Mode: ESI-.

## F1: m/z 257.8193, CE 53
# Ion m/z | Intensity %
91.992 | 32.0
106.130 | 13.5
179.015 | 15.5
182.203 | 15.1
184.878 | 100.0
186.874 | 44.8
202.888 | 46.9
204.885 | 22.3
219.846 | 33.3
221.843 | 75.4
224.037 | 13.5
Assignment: Likely inorganic or metal-containing ion. tR 27.2 min.

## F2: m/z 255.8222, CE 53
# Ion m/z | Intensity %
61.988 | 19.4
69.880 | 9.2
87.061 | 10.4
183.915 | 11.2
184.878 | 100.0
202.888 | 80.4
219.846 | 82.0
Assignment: Likely inorganic or metal-containing ion. tR 27.2 min.

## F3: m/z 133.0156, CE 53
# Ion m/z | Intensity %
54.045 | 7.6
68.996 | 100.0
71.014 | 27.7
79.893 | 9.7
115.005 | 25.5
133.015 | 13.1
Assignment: Best ion formula, uncertain: C5HN4O-. This scan alone may not settle the call. Much of the strong signal is not assigned to this ion. The spectrum may be mixed. tR 27.2 min.

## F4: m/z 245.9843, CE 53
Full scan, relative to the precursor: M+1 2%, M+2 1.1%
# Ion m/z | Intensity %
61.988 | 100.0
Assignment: Tentative formulas, best first: C4H9NO7PS- (score 0.23, explains 69%). tR 27.3 min.

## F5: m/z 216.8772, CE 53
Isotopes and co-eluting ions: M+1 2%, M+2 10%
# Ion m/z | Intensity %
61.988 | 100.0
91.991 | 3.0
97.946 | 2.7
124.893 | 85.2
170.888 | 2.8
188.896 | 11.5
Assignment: Likely inorganic or metal-containing ion. tR 27.3 min.

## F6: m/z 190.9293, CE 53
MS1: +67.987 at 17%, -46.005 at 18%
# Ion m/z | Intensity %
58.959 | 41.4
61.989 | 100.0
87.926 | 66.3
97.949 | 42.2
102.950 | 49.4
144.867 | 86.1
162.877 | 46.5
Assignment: Likely inorganic or metal-containing ion. tR 27.4 min.

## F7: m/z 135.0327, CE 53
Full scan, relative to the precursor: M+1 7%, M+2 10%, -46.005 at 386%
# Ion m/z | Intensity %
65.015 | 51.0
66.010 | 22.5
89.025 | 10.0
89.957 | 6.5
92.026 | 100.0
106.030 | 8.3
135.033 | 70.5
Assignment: Neutral losses: HNCO to 92.026. By mass alone: 106.030 C6H4NO-. tR 27.4 min.

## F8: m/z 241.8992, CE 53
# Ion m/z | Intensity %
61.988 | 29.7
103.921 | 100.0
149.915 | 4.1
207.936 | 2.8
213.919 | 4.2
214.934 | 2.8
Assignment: Likely inorganic or metal-containing ion. tR 27.4 min.

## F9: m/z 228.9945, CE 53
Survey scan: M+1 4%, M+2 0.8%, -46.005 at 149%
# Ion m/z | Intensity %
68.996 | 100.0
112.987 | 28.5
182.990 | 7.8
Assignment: Best ion formula, uncertain: C4H3F6O4-. tR 27.5 min.
Annotated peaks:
68.996 = CF3- (C3H3F3O4 lost)
182.990 = C3HF6O2- (CH2O2 lost)

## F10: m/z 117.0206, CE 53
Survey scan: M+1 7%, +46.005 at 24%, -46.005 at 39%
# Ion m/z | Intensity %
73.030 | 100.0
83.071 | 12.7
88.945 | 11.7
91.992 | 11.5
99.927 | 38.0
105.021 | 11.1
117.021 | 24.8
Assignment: Neutral losses: CO2 to 73.030. By mass alone: 73.030 C3H5O2-. tR 27.5 min.

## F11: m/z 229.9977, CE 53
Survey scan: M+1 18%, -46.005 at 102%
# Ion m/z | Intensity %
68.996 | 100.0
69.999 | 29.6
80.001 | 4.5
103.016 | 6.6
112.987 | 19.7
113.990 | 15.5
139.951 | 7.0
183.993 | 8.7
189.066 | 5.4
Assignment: Best ion formula, uncertain: C4H3F6O4-. The selected precursor is its M+1 isotope peak. tR 27.5 min.

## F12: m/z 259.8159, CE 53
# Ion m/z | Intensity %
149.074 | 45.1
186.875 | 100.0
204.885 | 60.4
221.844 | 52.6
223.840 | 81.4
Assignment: Likely inorganic or metal-containing ion. tR 27.5 min.

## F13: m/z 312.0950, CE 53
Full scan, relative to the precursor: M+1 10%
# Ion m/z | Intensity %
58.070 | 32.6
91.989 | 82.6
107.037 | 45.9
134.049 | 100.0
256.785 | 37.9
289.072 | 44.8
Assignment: Best ion formula, uncertain: C11H14N5O6-. This scan alone may not settle the call. Much of the strong signal is not assigned to this ion. tR 27.5 min.

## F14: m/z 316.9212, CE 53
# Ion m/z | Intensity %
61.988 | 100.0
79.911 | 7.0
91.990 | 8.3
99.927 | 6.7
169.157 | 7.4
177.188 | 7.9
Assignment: Probably not a sample metabolite as such: salt cluster ion, N4O12Na3-. This scan alone may not settle the call. tR 27.5 min.

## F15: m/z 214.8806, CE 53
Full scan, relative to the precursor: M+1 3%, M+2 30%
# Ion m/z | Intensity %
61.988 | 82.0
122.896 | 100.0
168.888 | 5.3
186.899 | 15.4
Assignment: Likely inorganic or metal-containing ion. This scan alone may not settle the call. tR 27.6 min.

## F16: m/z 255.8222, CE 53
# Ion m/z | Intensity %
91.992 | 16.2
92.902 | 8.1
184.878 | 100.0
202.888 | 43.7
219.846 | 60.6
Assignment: Likely inorganic or metal-containing ion. tR 27.6 min.

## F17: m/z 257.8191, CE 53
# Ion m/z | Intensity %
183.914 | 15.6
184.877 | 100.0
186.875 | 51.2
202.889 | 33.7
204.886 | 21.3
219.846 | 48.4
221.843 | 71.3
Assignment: Likely inorganic or metal-containing ion. tR 27.6 min.

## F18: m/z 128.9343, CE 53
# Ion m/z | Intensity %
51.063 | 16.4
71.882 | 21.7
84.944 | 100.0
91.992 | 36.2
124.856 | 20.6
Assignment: Likely inorganic or metal-containing ion. The spectrum may be mixed. tR 27.6 min.

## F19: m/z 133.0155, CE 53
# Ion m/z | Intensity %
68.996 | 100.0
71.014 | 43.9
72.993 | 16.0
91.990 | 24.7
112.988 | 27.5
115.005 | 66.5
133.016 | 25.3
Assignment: Best ion formula, uncertain: C5HN4O-. This scan alone may not settle the call. Much of the strong signal is not assigned to this ion. The spectrum may be mixed. tR 27.6 min.

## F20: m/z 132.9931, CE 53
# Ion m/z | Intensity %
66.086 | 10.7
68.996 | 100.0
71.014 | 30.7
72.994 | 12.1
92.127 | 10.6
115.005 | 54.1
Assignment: By mass alone: 71.014 C3H3O2-. The spectrum may be mixed. tR 27.6 min.

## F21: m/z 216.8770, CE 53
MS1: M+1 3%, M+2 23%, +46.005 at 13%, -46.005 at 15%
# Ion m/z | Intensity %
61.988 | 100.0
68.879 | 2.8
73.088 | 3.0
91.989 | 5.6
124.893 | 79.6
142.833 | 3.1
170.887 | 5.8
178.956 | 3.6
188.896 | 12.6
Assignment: Likely inorganic or metal-containing ion. tR 27.7 min.

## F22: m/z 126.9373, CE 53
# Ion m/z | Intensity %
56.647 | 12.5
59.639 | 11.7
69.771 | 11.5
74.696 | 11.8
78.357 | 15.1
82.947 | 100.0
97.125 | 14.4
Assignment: Likely inorganic or metal-containing ion. This scan alone may not settle the call. tR 27.7 min.

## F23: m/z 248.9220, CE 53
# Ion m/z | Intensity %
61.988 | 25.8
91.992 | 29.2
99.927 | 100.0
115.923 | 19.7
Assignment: Likely inorganic or metal-containing ion. This scan alone may not settle the call. tR 27.8 min.

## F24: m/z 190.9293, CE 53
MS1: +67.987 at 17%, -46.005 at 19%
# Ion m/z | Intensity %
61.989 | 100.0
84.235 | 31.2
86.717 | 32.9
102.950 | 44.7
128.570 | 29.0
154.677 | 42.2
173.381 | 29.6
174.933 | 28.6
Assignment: Likely inorganic or metal-containing ion. This scan alone may not settle the call. tR 27.8 min.

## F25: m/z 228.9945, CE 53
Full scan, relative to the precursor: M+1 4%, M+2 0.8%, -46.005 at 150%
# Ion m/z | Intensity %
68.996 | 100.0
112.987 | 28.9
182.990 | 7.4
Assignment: Best ion formula, uncertain: C4H3F6O4-. tR 27.8 min.
Annotated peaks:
68.996 = CF3- (C3H3F3O4 lost)
182.990 = C3HF6O2- (CH2O2 lost)

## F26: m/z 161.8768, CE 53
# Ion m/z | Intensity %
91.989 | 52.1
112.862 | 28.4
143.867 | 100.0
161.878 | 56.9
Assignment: Likely inorganic or metal-containing ion. This scan alone may not settle the call. tR 27.9 min.

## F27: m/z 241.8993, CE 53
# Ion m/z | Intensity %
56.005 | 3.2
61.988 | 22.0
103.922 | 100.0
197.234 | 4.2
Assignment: Likely inorganic or metal-containing ion. This scan alone may not settle the call. tR 27.9 min.

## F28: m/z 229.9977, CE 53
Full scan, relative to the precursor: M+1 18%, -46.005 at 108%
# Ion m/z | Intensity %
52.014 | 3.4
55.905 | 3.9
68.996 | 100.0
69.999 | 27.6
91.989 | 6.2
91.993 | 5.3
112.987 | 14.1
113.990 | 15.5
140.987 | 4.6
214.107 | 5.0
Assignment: Best ion formula, uncertain: C4H3F6O4-. The selected precursor is its M+1 isotope peak. tR 27.9 min.

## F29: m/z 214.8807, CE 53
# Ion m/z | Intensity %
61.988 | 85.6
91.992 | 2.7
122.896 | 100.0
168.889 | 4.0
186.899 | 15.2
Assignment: Likely inorganic or metal-containing ion. tR 28.0 min.

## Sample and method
Acquired on: Thermo Q Exactive Orbitrap
Run type: pooled QC
Sample: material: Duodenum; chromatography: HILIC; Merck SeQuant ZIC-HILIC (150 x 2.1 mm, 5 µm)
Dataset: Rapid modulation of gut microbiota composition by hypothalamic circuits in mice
